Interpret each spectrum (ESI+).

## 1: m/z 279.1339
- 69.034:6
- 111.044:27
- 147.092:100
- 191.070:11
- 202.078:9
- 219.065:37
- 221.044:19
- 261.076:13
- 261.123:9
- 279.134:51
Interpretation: Tentatively alpha-ribazole, Cc1cc2ncn(C3OC(CO)C(O)C3O)c2cc1C (C14H18N2O4, [M+H]+). Retention time: 3.0 min.
Candidates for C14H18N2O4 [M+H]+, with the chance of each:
- alpha-ribazole, Cc1cc2ncn(C3OC(CO)C(O)C3O)c2cc1C: 0.66
- not listed: 0.34
Peak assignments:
- m/z 69.034 C4H5O+
- m/z 111.044 C6H7O2+ (loss of C8H12N2O2)
- m/z 147.092 C9H11N2+ (loss of C5H8O4)
- m/z 191.070 C11H11O3+ (loss of C3H8N2O)
- m/z 219.065 C12H11O4+ (loss of C2H8N2)
- m/z 261.123 C14H17N2O3+ (loss of H2O)
- m/z 279.134 precursor

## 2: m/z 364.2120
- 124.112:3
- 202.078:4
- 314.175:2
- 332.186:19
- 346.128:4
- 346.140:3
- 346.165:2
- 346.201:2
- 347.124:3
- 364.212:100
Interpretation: C20H30NO5+; most likely C20H29NO5 as [M+H]+. No structure assigned. Retention time: 3.0 min.
Peak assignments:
- m/z 124.112 C8H14N+
- m/z 314.175 C19H24NO3+ (loss of CH6O2)
- m/z 332.186 C19H26NO4+ (loss of CH4O)
- m/z 346.201 C20H28NO4+ (loss of H2O)
- m/z 364.212 precursor

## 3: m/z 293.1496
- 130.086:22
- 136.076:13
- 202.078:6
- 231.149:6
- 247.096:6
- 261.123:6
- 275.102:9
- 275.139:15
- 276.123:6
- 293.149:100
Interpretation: Composition C15H21N2O4+; not identified further. A better scan would help confirm this. Retention time: 3.0 min.
Peak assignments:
- m/z 130.086 C6H12NO2+ (loss of C9H9NO2)
- m/z 136.076 C8H10NO+ (loss of C7H11NO3)
- m/z 231.149 C14H19N2O+ (loss of CH2O3)
- m/z 247.096 C14H15O4+ (loss of CH6N2)
- m/z 261.123 C14H17N2O3+ (loss of CH4O)
- m/z 275.139 C15H19N2O3+ (loss of H2O)
- m/z 276.123 C15H18NO4+ (loss of NH3)
- m/z 293.149 precursor

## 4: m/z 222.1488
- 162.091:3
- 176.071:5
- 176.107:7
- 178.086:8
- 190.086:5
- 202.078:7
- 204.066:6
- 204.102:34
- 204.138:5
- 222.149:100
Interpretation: Tentative composition C13H20NO2+. Retention time: 3.0 min.

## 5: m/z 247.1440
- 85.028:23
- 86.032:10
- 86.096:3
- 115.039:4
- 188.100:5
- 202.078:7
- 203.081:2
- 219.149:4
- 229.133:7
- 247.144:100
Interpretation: Tentative composition C14H19N2O2+. A better scan would help confirm this. Retention time: 3.0 min.
Peak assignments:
- m/z 85.028 C4H5O2+ (loss of C10H14N2)
- m/z 86.096 C5H12N+ (loss of C9H7NO2)
- m/z 219.149 C13H19N2O+ (loss of CO)
- m/z 229.133 C14H17N2O+ (loss of H2O)
- m/z 247.144 precursor

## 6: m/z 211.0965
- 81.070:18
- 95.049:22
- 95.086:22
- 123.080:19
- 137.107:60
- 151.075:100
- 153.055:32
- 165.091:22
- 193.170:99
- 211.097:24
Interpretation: C11H15O4+; most likely C11H14O4 as [M+H]+. No structure assigned. Retention time: 3.2 min.
Peak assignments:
- m/z 81.070 C6H9+ (loss of C5H6O4)
- m/z 95.049 C6H7O+ (loss of C5H8O3)
- m/z 95.086 C7H11+ (loss of C4H4O4)
- m/z 151.075 C9H11O2+ (loss of C2H4O2)
- m/z 153.055 C8H9O3+ (loss of C3H6O)
- m/z 165.091 C10H13O2+ (loss of CH2O2)
- m/z 211.097 precursor

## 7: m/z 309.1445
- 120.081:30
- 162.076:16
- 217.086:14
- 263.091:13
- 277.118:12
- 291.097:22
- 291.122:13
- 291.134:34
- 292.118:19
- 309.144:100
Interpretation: C15H21N2O5+; most likely C15H20N2O5 as [M+H]+. No structure assigned. Retention time: 3.2 min.
Candidates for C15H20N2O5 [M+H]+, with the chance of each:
- NC(Cc1ccccc1)C(=O)NC(CCCC(=O)O)C(=O)O (in silico): 0.19
- not listed: 0.81
Peak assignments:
- m/z 120.081 C8H10N+ (loss of C7H11NO5)
- m/z 162.076 C6H12NO4+ (loss of C9H9NO)
- m/z 217.086 C13H13O3+ (loss of C2H8N2O2)
- m/z 263.091 C14H15O5+ (loss of CH6N2)
- m/z 277.118 C14H17N2O4+ (loss of CH4O)
- m/z 291.134 C15H19N2O4+ (loss of H2O)
- m/z 292.118 C15H18NO5+ (loss of NH3)
- m/z 309.144 precursor

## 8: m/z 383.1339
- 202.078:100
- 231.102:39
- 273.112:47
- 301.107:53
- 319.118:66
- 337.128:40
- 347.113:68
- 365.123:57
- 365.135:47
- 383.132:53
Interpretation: C18H23O9+; most likely C18H22O9 as [M+H]+. No structure assigned. A better scan would help confirm this. Retention time: 3.2 min.
Peak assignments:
- m/z 231.102 C14H15O3+ (loss of C4H8O6)
- m/z 273.112 C16H17O4+ (loss of C2H6O5)
- m/z 301.107 C17H17O5+ (loss of CH6O4)
- m/z 319.118 C17H19O6+ (loss of CH2O2 + H2O)
- m/z 337.128 C17H21O7+ (loss of CH2O2)
- m/z 347.113 C18H19O7+ (loss of 2 H2O)
- m/z 365.123 C18H21O8+ (loss of H2O)
- m/z 383.132 precursor

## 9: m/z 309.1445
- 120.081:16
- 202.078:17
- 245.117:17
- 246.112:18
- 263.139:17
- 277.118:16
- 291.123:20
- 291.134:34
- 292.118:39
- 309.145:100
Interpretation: C15H21N2O5+; most likely C15H20N2O5 as [M+H]+. No structure assigned. Retention time: 3.5 min.
Candidates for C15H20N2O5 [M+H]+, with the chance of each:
- NC(Cc1ccccc1)C(=O)NC(CCCC(=O)O)C(=O)O (in silico): 0.13
- not listed: 0.87
Peak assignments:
- m/z 120.081 C8H10N+ (loss of C7H11NO5)
- m/z 246.112 C14H16NO3+ (loss of CH5NO2)
- m/z 263.139 C14H19N2O3+ (loss of CH2O2)
- m/z 277.118 C14H17N2O4+ (loss of CH4O)
- m/z 291.134 C15H19N2O4+ (loss of H2O)
- m/z 292.118 C15H18NO5+ (loss of NH3)
- m/z 309.145 precursor

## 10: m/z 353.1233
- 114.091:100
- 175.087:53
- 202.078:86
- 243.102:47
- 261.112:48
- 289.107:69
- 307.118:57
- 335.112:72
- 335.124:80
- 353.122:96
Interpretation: C17H21O8+; most likely C17H20O8 as [M+H]+. No structure assigned. Retention time: 3.6 min.
Peak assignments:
- m/z 243.102 C15H15O3+ (loss of C2H6O5)
- m/z 261.112 C15H17O4+ (loss of C2H4O4)
- m/z 289.107 C16H17O5+ (loss of CH2O2 + H2O)
- m/z 307.118 C16H19O6+ (loss of CH2O2)
- m/z 335.112 C17H19O7+ (loss of H2O)
- m/z 353.122 precursor

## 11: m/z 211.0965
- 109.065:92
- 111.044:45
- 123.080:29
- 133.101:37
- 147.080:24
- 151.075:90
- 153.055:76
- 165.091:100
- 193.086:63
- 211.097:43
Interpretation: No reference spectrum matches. No formula scored well. Neutral losses: H2O to 193.086, CH2O2 to 165.091, C2H4O2 to 151.075, CH2O2 + H2O to 147.080. By mass alone: 165.091 C10H13O2+, 153.055 C8H9O3+, 151.075 C9H11O2+, 133.101 C10H13+, 111.044 C6H7O2+, 109.065 C7H9O+. Retention time: 3.6 min.

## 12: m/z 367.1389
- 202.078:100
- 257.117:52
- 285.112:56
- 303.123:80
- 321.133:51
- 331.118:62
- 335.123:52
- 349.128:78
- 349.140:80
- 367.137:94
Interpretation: C18H23O8+; most likely C18H22O8 as [M+H]+. No structure assigned. Retention time: 3.6 min.
Peak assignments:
- m/z 257.117 C16H17O3+ (loss of C2H6O5)
- m/z 285.112 C17H17O4+ (loss of CH6O4)
- m/z 303.123 C17H19O5+ (loss of CH2O2 + H2O)
- m/z 321.133 C17H21O6+ (loss of CH2O2)
- m/z 331.118 C18H19O6+ (loss of 2 H2O)
- m/z 349.128 C18H21O7+ (loss of H2O)
- m/z 367.137 precursor

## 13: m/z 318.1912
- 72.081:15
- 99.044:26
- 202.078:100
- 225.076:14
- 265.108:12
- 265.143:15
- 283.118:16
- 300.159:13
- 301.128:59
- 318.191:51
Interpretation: Tentative composition C16H24N5O2+. The call may need more than this one scan. Retention time: 3.7 min.

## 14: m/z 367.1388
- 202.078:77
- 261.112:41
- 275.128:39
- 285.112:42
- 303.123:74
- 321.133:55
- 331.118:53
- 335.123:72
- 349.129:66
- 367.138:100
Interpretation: C18H23O8+; most likely C18H22O8 as [M+H]+. No structure assigned. Retention time: 4.2 min.
Peak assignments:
- m/z 261.112 C15H17O4+ (loss of C3H6O4)
- m/z 275.128 C16H19O4+ (loss of C2H4O4)
- m/z 285.112 C17H17O4+ (loss of CH6O4)
- m/z 303.123 C17H19O5+ (loss of CH2O2 + H2O)
- m/z 321.133 C17H21O6+ (loss of CH2O2)
- m/z 331.118 C18H19O6+ (loss of 2 H2O)
- m/z 349.129 C18H21O7+ (loss of H2O)
- m/z 367.138 precursor

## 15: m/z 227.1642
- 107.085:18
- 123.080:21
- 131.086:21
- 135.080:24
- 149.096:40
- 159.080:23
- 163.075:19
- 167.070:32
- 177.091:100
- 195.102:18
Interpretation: Tentative composition C13H23O3+. Much of the strong signal is not assigned to this ion. Retention time: 4.4 min.

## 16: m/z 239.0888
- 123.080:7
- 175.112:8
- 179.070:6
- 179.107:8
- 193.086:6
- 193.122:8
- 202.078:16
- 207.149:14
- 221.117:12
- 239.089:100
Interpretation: Tentative composition C10H16NaO5+. Retention time: 4.4 min.
Peak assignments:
- m/z 179.070 C10H11O3+ (loss of H5NaO2)
- m/z 239.089 precursor

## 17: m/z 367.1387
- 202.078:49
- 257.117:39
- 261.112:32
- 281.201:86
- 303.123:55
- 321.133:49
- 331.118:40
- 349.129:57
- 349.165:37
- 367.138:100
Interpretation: C18H23O8+; most likely C18H22O8 as [M+H]+. No structure assigned. Retention time: 4.6 min.
Peak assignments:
- m/z 257.117 C16H17O3+ (loss of C2H6O5)
- m/z 261.112 C15H17O4+ (loss of C3H6O4)
- m/z 303.123 C17H19O5+ (loss of CH2O2 + H2O)
- m/z 321.133 C17H21O6+ (loss of CH2O2)
- m/z 331.118 C18H19O6+ (loss of 2 H2O)
- m/z 349.129 C18H21O7+ (loss of H2O)
- m/z 367.138 precursor

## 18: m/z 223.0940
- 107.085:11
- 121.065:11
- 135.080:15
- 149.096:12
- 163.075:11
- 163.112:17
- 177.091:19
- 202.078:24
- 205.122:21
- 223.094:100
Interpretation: Tentative composition C10H16NaO4+. Retention time: 4.7 min.
Peak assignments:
- m/z 107.085 C8H11+ (loss of C2H5NaO4)
- m/z 121.065 C8H9O+ (loss of C2H7NaO3)
- m/z 135.080 C9H11O+ (loss of CH5NaO3)
- m/z 149.096 C10H13O+ (loss of H3NaO3)
- m/z 163.075 C10H11O2+ (loss of H5NaO2)
- m/z 223.094 precursor

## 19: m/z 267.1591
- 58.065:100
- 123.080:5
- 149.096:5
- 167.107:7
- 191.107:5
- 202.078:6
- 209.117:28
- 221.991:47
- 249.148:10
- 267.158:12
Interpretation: Tentative composition C15H23O4+. Much of the strong signal is not assigned to this ion. Retention time: 4.8 min.

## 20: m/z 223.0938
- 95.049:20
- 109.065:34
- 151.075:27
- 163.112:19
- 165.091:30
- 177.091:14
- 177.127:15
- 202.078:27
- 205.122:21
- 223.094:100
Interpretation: C10H16NaO4+; most likely C10H16O4 as [M+Na]+. No structure assigned. Retention time: 4.9 min.
Peak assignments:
- m/z 95.049 C6H7O+ (loss of C4H9NaO3)
- m/z 109.065 C7H9O+ (loss of C3H7NaO3)
- m/z 151.075 C9H11O2+ (loss of CH5NaO2)
- m/z 165.091 C10H13O2+ (loss of H3NaO2)
- m/z 223.094 precursor

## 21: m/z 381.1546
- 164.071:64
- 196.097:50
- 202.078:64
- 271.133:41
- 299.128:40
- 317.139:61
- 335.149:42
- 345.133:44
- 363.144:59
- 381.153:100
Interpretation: C19H25O8+; most likely C19H24O8 as [M+H]+. No structure assigned. Retention time: 5.0 min.
Peak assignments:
- m/z 271.133 C17H19O3+ (loss of C2H6O5)
- m/z 299.128 C18H19O4+ (loss of CH6O4)
- m/z 317.139 C18H21O5+ (loss of CH2O2 + H2O)
- m/z 335.149 C18H23O6+ (loss of CH2O2)
- m/z 345.133 C19H21O6+ (loss of 2 H2O)
- m/z 363.144 C19H23O7+ (loss of H2O)
- m/z 381.153 precursor

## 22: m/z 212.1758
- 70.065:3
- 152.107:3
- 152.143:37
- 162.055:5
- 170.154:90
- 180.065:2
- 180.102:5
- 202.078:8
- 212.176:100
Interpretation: C11H22N3O+; most likely C11H21N3O as [M+H]+. No structure assigned. Retention time: 5.0 min.
Peak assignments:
- m/z 152.143 C10H18N+ (loss of CH4N2O)
- m/z 170.154 C10H20NO+ (loss of CH2N2)
- m/z 212.176 precursor

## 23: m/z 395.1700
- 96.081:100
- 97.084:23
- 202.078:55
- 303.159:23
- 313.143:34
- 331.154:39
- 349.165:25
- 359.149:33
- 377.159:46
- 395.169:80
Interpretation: C20H27O8+; most likely C20H26O8 as [M+H]+. No structure assigned. Retention time: 5.1 min.
Peak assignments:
- m/z 303.159 C18H23O4+ (loss of C2H4O4)
- m/z 313.143 C19H21O4+ (loss of CH6O4)
- m/z 331.154 C19H23O5+ (loss of CH2O2 + H2O)
- m/z 349.165 C19H25O6+ (loss of CH2O2)
- m/z 359.149 C20H23O6+ (loss of 2 H2O)
- m/z 377.159 C20H25O7+ (loss of H2O)
- m/z 395.169 precursor

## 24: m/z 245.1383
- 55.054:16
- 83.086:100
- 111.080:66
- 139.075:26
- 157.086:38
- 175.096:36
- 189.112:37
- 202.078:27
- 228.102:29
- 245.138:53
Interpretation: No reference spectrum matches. Formula candidates: C12H21O5+, score 0.53. The first would be C12H20O5 as [M+H]+. Assuming C12H21O5+: main product ions: 189.112 C9H17O4+, 175.096 C8H15O4+, 157.086 C8H13O3+, 139.075 C8H11O2+, 111.080 C7H11O+, 83.086 C6H11+, 55.054 C4H7+. Neutral losses: C6H10O5 to 83.086. Retention time: 5.2 min.

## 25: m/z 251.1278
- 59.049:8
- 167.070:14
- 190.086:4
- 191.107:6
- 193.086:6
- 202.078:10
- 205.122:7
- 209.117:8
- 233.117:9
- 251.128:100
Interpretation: C14H19O4+; most likely C14H18O4 as [M+H]+. No structure assigned. Retention time: 5.6 min.
Peak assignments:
- m/z 59.049 C3H7O+ (loss of C11H12O3)
- m/z 167.070 C9H11O3+ (loss of C5H8O)
- m/z 191.107 C12H15O2+ (loss of C2H4O2)
- m/z 193.086 C11H13O3+ (loss of C3H6O)
- m/z 205.122 C13H17O2+ (loss of CH2O2)
- m/z 209.117 C12H17O3+ (loss of C2H2O)
- m/z 233.117 C14H17O3+ (loss of H2O)
- m/z 251.128 precursor

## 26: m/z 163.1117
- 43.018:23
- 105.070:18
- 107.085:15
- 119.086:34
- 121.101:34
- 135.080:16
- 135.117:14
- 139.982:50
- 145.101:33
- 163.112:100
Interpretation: Composition C11H15O+; not identified further. Retention time: 5.7 min.
Peak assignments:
- m/z 43.018 C2H3O+ (loss of C9H12)
- m/z 105.070 C8H9+ (loss of C3H6O)
- m/z 107.085 C8H11+ (loss of C3H4O)
- m/z 119.086 C9H11+ (loss of C2H4O)
- m/z 135.080 C9H11O+ (loss of C2H4)
- m/z 135.117 C10H15+ (loss of CO)
- m/z 145.101 C11H13+ (loss of H2O)
- m/z 163.112 precursor

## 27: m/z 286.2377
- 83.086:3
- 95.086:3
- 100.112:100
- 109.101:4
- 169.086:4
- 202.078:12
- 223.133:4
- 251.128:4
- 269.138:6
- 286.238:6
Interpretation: Tentative composition C16H32NO3+. Retention time: 5.8 min.
Peak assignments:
- m/z 100.112 C6H14N+ (loss of C10H18O3)
- m/z 286.238 precursor

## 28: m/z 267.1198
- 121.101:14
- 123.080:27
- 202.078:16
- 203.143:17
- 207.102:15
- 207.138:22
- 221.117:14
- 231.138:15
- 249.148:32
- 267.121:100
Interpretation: Tentative composition C12H20NaO5+. Retention time: 5.9 min.
Peak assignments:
- m/z 207.102 C12H15O3+ (loss of H5NaO2)
- m/z 267.121 precursor

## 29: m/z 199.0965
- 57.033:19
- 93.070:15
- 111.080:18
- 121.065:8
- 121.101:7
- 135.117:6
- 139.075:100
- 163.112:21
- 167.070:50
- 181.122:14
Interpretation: C10H15O4+; most likely C10H14O4 as [M+H]+. No structure assigned. Retention time: 5.9 min.
Peak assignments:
- m/z 57.033 C3H5O+ (loss of C7H10O3)
- m/z 93.070 C7H9+ (loss of C3H6O4)
- m/z 111.080 C7H11O+ (loss of C3H4O3)
- m/z 121.065 C8H9O+ (loss of C2H6O3)
- m/z 139.075 C8H11O2+ (loss of C2H4O2)
- m/z 167.070 C9H11O3+ (loss of CH4O)

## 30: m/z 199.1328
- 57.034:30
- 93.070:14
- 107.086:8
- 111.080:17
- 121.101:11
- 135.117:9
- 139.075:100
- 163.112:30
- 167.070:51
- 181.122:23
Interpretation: C11H19O3+; most likely C11H18O3 as [M+H]+. No structure assigned. Retention time: 5.9 min.
Peak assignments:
- m/z 57.034 C3H5O+ (loss of C8H14O2)
- m/z 93.070 C7H9+ (loss of C4H10O3)
- m/z 107.086 C8H11+ (loss of C3H8O3)
- m/z 111.080 C7H11O+ (loss of C4H8O2)
- m/z 135.117 C10H15+ (loss of CH2O2 + H2O)
- m/z 139.075 C8H11O2+ (loss of C3H8O)
- m/z 163.112 C11H15O+ (loss of 2 H2O)
- m/z 181.122 C11H17O2+ (loss of H2O)

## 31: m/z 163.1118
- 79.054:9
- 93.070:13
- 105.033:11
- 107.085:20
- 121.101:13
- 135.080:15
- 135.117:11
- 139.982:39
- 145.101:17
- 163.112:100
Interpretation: Composition C11H15O+; not identified further. Retention time: 5.9 min.
Peak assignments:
- m/z 79.054 C6H7+ (loss of C5H8O)
- m/z 93.070 C7H9+ (loss of C4H6O)
- m/z 105.033 C7H5O+ (loss of C4H10)
- m/z 107.085 C8H11+ (loss of C3H4O)
- m/z 135.080 C9H11O+ (loss of C2H4)
- m/z 135.117 C10H15+ (loss of CO)
- m/z 145.101 C11H13+ (loss of H2O)
- m/z 163.112 precursor

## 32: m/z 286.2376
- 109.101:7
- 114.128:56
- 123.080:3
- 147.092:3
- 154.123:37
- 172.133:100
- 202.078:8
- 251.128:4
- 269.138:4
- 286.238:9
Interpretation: C16H32NO3+; most likely C16H31NO3 as [M+H]+. No structure assigned. Retention time: 5.9 min.
Peak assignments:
- m/z 109.101 C8H13+ (loss of C8H19NO3)
- m/z 114.128 C7H16N+ (loss of C9H16O3)
- m/z 154.123 C9H16NO+ (loss of C7H16O2)
- m/z 172.133 C9H18NO2+ (loss of C7H14O)
- m/z 286.238 precursor

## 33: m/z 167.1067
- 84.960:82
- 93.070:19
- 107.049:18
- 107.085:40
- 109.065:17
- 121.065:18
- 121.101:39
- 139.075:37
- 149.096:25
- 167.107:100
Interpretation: Composition C10H15O2+; not identified further. Retention time: 6.0 min.
Peak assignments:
- m/z 93.070 C7H9+ (loss of C3H6O2)
- m/z 107.049 C7H7O+ (loss of C3H8O)
- m/z 107.085 C8H11+ (loss of C2H4O2)
- m/z 109.065 C7H9O+ (loss of C3H6O)
- m/z 121.065 C8H9O+ (loss of C2H6O)
- m/z 139.075 C8H11O2+ (loss of C2H4)
- m/z 149.096 C10H13O+ (loss of H2O)
- m/z 167.107 precursor

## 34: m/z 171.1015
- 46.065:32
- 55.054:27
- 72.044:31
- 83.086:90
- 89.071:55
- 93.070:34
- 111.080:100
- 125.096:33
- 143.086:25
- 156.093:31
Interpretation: C9H15O3+; most likely C9H14O3 as [M+H]+. No structure assigned. Retention time: 6.0 min.
Peak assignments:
- m/z 55.054 C4H7+ (loss of C5H8O3)
- m/z 83.086 C6H11+ (loss of C3H4O3)
- m/z 93.070 C7H9+ (loss of C2H6O3)
- m/z 111.080 C7H11O+ (loss of C2H4O2)
- m/z 125.096 C8H13O+ (loss of CH2O2)

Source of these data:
Instrument: Orbitrap Exploris 120
Preparation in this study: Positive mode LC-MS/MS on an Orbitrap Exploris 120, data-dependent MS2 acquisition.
Material: algal extract mixed with marine dissolved organic matter
Method: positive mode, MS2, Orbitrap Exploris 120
Project: DOM Interlab LCMS Study - Lab 19
